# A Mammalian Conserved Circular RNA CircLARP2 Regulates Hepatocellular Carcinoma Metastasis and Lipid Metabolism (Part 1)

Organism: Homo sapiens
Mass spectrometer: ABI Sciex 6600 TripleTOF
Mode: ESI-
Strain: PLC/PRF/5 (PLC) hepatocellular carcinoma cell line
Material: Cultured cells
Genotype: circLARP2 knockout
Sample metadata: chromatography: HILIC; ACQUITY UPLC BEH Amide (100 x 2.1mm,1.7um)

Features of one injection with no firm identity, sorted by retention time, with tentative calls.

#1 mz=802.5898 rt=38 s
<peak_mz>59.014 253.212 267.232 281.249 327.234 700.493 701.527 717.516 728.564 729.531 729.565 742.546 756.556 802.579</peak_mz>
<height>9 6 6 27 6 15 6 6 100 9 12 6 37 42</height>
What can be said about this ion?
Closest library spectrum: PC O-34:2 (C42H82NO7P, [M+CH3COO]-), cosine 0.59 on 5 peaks; too weak to name it. No confident formula. By mass alone: 59.014 C2H3O2-.

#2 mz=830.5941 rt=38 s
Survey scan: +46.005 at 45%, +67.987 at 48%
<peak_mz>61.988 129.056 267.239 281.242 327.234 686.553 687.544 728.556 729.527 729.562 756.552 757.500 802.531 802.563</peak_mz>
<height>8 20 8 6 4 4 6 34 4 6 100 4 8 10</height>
<label>"" "C6H9O3-" "" "" "" "" "" "C41H79NO7P- (C4H6O3 lost)" "" "" "C42H79NO8P- (C3H6O2 lost)" "" "" "C43H81NO10P- (C2H4 lost)"</label>
What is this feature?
Likely formula C43H82NO8P ([M+CH3COO]-, ion C45H85NO10P-). Class: Glycerophospholipids.

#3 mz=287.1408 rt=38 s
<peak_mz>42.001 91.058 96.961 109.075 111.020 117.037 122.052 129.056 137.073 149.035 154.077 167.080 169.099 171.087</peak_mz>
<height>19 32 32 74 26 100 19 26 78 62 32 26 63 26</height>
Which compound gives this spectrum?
Best ion formula, uncertain: C16H19N2O3-.

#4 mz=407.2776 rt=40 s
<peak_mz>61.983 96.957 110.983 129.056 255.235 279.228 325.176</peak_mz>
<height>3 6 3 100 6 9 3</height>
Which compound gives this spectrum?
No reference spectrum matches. Candidate ion formulas, none certain: C19H39N2O7-, score 0.11.

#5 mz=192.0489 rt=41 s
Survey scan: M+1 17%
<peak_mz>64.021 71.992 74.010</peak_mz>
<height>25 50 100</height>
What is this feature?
Composition C10H10NOS-; not identified further. A better scan would help confirm this. Some main peaks are unassigned, so the spectrum may be mixed.

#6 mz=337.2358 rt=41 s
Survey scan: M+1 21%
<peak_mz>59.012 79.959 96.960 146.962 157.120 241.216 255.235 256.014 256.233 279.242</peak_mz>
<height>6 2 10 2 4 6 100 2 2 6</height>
<label>"" "" "" "" "" "C15H29O2- (C3H5NaO2 lost)" "C16H31O2- (C2H3NaO2 lost)" "" "" ""</label>
What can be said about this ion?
Best ion formula, uncertain: C18H34NaO4-. This ion alone may not settle the call.

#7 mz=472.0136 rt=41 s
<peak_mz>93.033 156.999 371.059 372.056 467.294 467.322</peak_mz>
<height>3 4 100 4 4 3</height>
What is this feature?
Best ion formula, uncertain: C11H16N5O10P2S-.

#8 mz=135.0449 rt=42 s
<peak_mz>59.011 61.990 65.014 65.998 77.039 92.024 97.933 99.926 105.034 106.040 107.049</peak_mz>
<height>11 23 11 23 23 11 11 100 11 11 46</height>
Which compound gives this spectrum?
Composition C8H7O2-; not identified further. Some main peaks are unassigned, so the spectrum may be mixed.
